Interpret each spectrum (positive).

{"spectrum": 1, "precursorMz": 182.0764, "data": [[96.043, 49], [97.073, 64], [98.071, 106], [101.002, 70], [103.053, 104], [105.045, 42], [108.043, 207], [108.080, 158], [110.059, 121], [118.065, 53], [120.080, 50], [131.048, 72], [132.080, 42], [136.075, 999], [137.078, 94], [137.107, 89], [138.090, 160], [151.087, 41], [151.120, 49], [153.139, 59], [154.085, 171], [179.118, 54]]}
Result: Unassigned. Elutes at 2.5 min.

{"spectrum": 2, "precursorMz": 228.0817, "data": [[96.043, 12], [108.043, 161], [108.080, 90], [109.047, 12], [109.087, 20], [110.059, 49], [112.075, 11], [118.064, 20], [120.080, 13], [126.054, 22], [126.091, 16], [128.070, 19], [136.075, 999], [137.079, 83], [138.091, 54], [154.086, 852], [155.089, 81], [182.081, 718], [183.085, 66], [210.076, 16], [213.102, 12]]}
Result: C10H14NO5+; most likely C10H13NO5 as [M+H]+. No structure assigned. Class: Carboxylic acids and derivatives. (p = 0.83). Elutes at 2.5 min.

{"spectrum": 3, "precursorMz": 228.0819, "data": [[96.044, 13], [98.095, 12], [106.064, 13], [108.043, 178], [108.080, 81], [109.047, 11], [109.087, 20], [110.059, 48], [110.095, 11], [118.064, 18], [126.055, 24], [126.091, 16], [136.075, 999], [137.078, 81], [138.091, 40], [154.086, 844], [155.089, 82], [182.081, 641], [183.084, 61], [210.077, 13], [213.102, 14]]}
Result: Assigned ions: 154.086 C8H12NO2+, 136.075 C8H10NO+. C10H14NO5+; most likely C10H13NO5 as [M+H]+. No structure assigned. Class: Carboxylic acids and derivatives. (p = 0.83). Elutes at 2.5 min.

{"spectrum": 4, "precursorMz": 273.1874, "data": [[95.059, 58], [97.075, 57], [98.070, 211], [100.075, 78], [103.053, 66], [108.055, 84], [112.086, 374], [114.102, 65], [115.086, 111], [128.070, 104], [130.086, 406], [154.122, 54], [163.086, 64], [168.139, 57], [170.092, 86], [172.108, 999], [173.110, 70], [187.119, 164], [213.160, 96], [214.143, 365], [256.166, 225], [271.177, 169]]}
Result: Fragment formulas: 172.108 C7H14N3O2+, 130.086 C6H12NO2+. C12H25N4O3+; most likely C12H24N4O3 as [M+H]+. No structure assigned. (p = 0.73). Elutes at 2.4 min.

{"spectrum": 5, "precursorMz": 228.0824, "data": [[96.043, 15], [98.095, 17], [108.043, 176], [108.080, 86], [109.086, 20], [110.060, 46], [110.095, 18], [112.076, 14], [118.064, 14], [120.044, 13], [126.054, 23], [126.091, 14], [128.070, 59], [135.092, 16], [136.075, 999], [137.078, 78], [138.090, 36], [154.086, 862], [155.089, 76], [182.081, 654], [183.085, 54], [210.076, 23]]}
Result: C10H14NO5+; most likely C10H13NO5 as [M+H]+. No structure assigned. Class: Carboxylic acids and derivatives. (p = 0.83). Elutes at 2.4 min.

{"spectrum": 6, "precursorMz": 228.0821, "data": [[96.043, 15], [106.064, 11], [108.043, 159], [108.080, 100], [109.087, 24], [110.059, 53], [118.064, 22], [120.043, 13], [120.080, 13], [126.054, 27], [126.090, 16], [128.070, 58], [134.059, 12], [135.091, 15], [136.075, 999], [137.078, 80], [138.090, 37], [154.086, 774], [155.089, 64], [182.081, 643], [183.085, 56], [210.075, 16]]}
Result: C10H14NO5+; most likely C10H13NO5 as [M+H]+. No structure assigned. Class: Carboxylic acids and derivatives. (p = 0.83). Elutes at 2.4 min.

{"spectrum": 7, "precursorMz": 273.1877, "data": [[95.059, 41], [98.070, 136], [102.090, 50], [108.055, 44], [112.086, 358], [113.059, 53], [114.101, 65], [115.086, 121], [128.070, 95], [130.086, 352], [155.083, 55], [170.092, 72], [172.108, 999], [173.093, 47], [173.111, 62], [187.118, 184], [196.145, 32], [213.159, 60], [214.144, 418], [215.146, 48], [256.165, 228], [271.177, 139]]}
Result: C12H25N4O3+; most likely C12H24N4O3 as [M+H]+. No structure assigned. (p = 0.73). Elutes at 2.5 min.

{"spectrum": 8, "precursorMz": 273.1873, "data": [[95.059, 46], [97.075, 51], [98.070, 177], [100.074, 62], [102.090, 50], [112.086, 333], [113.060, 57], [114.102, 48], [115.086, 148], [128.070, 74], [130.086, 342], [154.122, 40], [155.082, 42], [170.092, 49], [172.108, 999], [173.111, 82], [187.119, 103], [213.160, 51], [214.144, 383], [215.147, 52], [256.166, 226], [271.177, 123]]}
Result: C12H25N4O3+; most likely C12H24N4O3 as [M+H]+. No structure assigned. (p = 0.73). Elutes at 2.4 min.

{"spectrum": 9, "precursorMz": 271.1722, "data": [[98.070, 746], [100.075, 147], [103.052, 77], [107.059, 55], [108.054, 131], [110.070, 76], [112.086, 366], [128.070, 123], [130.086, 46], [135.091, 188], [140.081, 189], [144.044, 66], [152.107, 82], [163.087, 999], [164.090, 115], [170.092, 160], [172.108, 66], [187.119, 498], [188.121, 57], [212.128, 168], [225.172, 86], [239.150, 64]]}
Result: Candidate ion formulas, none certain: C12H23N4O3+ 0.49. Elutes at 2.3 min.

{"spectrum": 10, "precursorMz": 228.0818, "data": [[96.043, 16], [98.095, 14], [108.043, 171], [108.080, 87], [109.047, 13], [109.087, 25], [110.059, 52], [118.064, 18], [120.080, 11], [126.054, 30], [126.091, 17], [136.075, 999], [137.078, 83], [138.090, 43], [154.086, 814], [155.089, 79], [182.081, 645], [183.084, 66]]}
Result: Main product ions: 182.081 C9H12NO3+, 154.086 C8H12NO2+, 136.075 C8H10NO+, 108.043 C6H6NO+. C10H14NO5+; most likely C10H13NO5 as [M+H]+. No structure assigned. Class: Carboxylic acids and derivatives. (p = 0.83). Elutes at 2.5 min.

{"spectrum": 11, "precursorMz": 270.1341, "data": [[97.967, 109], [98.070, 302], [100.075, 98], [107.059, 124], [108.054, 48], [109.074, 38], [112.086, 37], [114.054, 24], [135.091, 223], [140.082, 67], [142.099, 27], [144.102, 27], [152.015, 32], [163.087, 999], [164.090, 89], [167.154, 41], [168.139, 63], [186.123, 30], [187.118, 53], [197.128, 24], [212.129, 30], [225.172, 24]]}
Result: [M+H]+ of C14H15N5O; a weak lead is Endralazine, NNc1cc2c(nn1)CCN(C(=O)c1ccccc1)C2 or something close to it. (p = 0.53). Elutes at 2.3 min.

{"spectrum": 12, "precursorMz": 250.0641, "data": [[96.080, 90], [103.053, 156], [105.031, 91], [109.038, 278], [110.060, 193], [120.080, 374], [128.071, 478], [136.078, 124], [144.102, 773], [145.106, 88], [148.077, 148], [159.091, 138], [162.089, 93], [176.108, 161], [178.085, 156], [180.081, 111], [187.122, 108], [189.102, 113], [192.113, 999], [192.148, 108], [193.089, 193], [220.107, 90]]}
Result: Best ion formula, uncertain: C10H13NNaO5+. This ion alone may not settle the call. Much of the strong signal is not assigned to this ion. Elutes at 2.5 min.

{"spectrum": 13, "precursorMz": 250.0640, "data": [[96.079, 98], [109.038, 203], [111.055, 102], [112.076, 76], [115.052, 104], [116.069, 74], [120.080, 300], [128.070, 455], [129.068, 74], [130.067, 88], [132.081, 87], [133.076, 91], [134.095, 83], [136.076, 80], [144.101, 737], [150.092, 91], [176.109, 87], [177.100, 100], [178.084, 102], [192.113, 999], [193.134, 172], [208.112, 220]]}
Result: Best ion formula, uncertain: C10H13NNaO5+. This ion alone may not settle the call. Much of the strong signal is not assigned to this ion. Elutes at 2.5 min.

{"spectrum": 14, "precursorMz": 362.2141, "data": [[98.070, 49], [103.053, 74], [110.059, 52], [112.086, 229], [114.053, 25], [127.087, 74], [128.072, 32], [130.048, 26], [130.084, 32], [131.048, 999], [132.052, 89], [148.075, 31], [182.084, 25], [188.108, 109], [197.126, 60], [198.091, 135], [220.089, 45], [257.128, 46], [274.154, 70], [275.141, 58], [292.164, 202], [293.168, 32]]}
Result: No confident match or formula. Elutes at 2.3 min.

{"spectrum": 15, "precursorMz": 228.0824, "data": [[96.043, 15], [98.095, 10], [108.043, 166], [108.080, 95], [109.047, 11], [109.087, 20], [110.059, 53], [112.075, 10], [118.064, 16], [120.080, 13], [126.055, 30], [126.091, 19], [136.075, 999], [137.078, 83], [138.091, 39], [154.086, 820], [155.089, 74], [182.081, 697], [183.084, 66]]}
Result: C10H14NO5+; most likely C10H13NO5 as [M+H]+. No structure assigned. Class: Carboxylic acids and derivatives. (p = 0.83). Elutes at 2.5 min.

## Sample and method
Organism: Photorhabdus or Xenorhabdus
MS platform: impact
Preparation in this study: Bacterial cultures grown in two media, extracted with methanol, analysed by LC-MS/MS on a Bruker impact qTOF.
Material: bacterial culture extract
Extract: methanol
Method: Bruker impact qTOF LC-MS/MS
Project: PhotoXeno Thai screen
